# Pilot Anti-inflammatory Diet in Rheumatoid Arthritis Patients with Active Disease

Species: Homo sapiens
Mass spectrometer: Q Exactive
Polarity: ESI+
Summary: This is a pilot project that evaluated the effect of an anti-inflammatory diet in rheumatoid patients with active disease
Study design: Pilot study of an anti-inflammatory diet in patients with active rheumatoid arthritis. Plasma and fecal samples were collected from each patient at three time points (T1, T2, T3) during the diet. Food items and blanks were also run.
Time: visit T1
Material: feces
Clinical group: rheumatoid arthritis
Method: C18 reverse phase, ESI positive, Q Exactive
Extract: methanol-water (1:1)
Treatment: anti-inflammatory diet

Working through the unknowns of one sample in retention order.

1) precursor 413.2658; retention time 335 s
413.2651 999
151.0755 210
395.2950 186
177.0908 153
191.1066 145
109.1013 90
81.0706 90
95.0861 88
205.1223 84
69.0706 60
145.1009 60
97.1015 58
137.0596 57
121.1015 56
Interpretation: Ion formula probably C24H38NaO4+. Confidence 0.84.
Candidates for C24H38O4 [M+Na]+, with the chance of each: 3a,7k-chenodeoxy-cholic-acid, CC(CCC(=O)O)C1CCC2C3C(=O)CC4CC(O)CCC4(C)C3CCC12C: 0.26; other: 0.74
Annotated peaks: 69.0706 C5H9+; 81.0706 C6H9+; 95.0861 C7H11+; 97.1015 C7H13+; 109.1013 C8H13+; 121.1015 C9H13+; 137.0596 C8H9O2+; 145.1009 C11H13+; 151.0755 C9H11O2+; 177.0908 C11H13O2+; 191.1066 C12H15O2+; 205.1223 C13H17O2+; 413.2651 C24H38NaO4+ precursor

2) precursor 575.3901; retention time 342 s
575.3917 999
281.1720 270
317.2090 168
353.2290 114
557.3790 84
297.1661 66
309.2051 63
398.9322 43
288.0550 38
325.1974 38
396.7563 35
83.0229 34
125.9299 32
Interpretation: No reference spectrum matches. Ranked ion formulas (unconfirmed): C29H55N2O9+ (70% of fragment height). The first would be C29H54N2O9 as [M+H]+. If C29H55N2O9+: assigned ions: 557.3790 C29H53N2O8+, 353.2290 C15H33N2O7+, 325.1974 C13H29N2O7+, 317.2090 C15H29N2O5+, 309.2051 C18H29O4+, 297.1661 C11H25N2O7+, 281.1720 C11H25N2O6+. Mass differences fit H2O to 557.3790.

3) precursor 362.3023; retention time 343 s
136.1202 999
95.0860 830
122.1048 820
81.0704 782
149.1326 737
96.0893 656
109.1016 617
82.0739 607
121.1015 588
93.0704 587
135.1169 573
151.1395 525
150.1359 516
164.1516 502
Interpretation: Ion formula probably C21H41NNaO2+. This ion alone may not settle the call.

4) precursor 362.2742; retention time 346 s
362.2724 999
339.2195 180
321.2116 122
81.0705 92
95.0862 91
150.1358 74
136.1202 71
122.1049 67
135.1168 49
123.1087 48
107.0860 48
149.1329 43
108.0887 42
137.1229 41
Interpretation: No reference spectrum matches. Formula: undetermined. Small ions: 149.1329 C11H17+, 135.1168 C10H15+, 107.0860 C8H11+, 95.0862 C7H11+, 81.0705 C6H9+.

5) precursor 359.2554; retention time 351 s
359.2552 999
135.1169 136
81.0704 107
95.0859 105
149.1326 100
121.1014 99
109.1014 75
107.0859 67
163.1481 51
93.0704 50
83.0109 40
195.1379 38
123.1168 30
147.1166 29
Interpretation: Ion formula probably C21H36NaO3+. This ion alone may not settle the call. Confidence 0.76.
Annotated peaks: 81.0704 C6H9+; 83.0109 C2H4NaO2+; 93.0704 C7H9+; 95.0859 C7H11+; 107.0859 C8H11+; 109.1014 C8H13+; 121.1014 C9H13+; 123.1168 C9H15+; 135.1169 C10H15+; 147.1166 C11H15+; 149.1326 C11H17+; 163.1481 C12H19+ (C9H17NaO3 lost); 195.1379 C12H19O2+ (C9H17NaO lost); 359.2552 C21H36NaO3+ precursor

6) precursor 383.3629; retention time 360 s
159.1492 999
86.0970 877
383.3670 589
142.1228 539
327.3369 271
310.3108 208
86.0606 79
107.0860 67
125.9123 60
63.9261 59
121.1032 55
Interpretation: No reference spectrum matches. Ranked ion formulas (unconfirmed): C23H47N2O2+ (85% of fragment height). The first would be C23H46N2O2 as [M+H]+. If C23H47N2O2+: fragment formulas: 327.3369 C20H43N2O+, 310.3108 C20H40NO+, 159.1492 C8H19N2O+, 142.1228 C8H16NO+, 107.0860 C8H11+, 86.0970 C5H12N+, 86.0606 C4H8NO+.

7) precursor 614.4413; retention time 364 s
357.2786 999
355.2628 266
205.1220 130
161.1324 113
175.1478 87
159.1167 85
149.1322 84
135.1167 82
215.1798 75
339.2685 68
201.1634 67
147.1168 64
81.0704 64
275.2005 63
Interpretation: Ion formula probably C37H60NO6+. Confidence 0.68.
Annotated peaks: 81.0704 C6H9+; 135.1167 C10H15+; 147.1168 C11H15+; 149.1322 C11H17+; 159.1167 C12H15+; 161.1324 C12H17+; 175.1478 C13H19+; 201.1634 C15H21+; 205.1220 C13H17O2+; 215.1798 C16H23+; 275.2005 C18H27O2+; 339.2685 C24H35O+; 355.2628 C24H35O2+; 357.2786 C24H37O2+

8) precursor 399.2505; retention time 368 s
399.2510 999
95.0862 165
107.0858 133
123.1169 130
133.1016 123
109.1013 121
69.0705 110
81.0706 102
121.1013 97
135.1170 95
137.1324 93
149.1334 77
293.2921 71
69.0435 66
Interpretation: Ion formula probably C18H40O7P+. This spectrum alone may not be enough to confirm it. Confidence 0.67.
Candidates for C18H39O7P [M+H]+, with the chance of each: Tri(butoxyethyl)phosphate, CCCCOCCOP(=O)(OCCOCCCC)OCCOCCCC: 0.51; tris[2-(2-methylpropoxy)ethyl] phosphate, CC(C)COCCOP(=O)(OCCOCC(C)C)OCCOCC(C)C: 0.03; other: 0.46
Annotated peaks: 69.0705 C5H9+; 81.0706 C6H9+; 95.0862 C7H11+; 107.0858 C8H11+; 109.1013 C8H13+; 121.1013 C9H13+; 123.1169 C9H15+; 133.1016 C10H13+; 135.1170 C10H15+; 137.1324 C10H17+; 149.1334 C11H17+; 399.2510 C18H40O7P+ precursor
